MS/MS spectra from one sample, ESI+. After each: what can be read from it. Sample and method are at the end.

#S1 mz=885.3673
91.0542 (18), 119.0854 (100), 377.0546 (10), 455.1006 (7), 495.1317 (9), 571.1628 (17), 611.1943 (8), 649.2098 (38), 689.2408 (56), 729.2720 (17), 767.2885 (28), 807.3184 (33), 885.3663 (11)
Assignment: Likely formula C53H58O8P2 ([M+H]+, ion C53H59O8P2+). Estimated probability 0.74. It comes off at 2032 s.
Peak assignments: 885.3663 = precursor; 807.3184 = C47H53O8P2+ (C6H6 lost); 729.2720 = C41H47O8P2+; 119.0854 = C9H11+; 91.0542 = C7H7+
Candidates for C53H58O8P2 [M+H]+, with the chance of each: CC(C)(c1ccccc1)c1ccc(OP2(=O)OCC3(CO2)COP(=O)(Oc2ccc(C(C)(C)c4ccccc4)cc2C(C)(C)c2ccccc2)OC3)c(C(C)(C)c2ccccc2)c1, p=0.54; not listed, p=0.46

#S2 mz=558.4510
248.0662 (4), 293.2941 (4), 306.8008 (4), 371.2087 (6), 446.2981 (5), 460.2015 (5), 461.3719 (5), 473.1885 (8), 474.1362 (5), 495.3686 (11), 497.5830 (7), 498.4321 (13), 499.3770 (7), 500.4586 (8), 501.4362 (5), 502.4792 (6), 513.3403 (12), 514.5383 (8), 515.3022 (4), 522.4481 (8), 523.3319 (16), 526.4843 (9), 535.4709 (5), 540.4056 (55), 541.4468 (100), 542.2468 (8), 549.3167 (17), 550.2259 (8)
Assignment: Best ion formula, uncertain: C35H60NO4+. Estimated probability 0.67. It comes off at 2035 s.
Peak assignments: 499.3770 = C32H51O4+ (C3H9N lost); 498.4321 = C33H56NO2+ (C2H4O2 lost)

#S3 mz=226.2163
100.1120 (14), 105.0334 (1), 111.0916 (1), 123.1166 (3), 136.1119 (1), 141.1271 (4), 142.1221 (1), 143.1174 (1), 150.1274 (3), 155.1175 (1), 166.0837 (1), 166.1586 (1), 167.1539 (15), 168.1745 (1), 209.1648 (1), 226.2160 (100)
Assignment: Best ion formula, uncertain: C14H28NO+. A better scan would help confirm this. Estimated probability 0.82. It comes off at 2035 s.
Peak assignments: 226.2160 = precursor; 168.1745 = C11H22N+ (C3H6O lost); 166.1586 = C11H20N+ (C3H8O lost); 142.1221 = C8H16NO+ (C6H12 lost); 141.1271 = C9H17O+ (C5H11N lost); 123.1166 = C9H15+; 100.1120 = C6H14N+

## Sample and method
Organism or sample type: Homo sapiens
Acquired on: LTQ Orbitrap Velos
Material: primary lung fibroblasts
Method: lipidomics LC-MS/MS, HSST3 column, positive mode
Treatment: icMERS-CoV infection
Time: 36 h
Data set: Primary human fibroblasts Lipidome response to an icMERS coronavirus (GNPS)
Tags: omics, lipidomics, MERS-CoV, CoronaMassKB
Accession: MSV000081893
